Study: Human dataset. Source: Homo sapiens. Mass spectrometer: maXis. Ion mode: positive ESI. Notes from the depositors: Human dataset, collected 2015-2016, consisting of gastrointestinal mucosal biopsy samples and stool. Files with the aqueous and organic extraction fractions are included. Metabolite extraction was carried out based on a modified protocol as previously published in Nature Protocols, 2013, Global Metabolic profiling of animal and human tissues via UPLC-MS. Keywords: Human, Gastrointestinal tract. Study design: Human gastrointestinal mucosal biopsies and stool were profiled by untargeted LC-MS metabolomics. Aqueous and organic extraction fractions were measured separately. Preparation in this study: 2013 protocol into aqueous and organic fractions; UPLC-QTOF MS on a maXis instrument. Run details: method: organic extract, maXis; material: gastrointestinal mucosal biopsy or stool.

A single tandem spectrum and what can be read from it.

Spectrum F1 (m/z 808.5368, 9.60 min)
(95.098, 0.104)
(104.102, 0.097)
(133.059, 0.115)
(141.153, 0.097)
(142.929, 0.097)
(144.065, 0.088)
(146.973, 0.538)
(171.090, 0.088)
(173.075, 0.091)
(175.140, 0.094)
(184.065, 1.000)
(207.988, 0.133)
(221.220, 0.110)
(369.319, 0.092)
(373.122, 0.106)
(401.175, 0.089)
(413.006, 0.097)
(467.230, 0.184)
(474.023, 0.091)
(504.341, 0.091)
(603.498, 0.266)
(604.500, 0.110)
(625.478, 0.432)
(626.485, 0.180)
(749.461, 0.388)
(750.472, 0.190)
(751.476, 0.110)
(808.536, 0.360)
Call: Precursor loses C3H9N to 749.461. By mass alone: 144.065 C6H10NO3+.
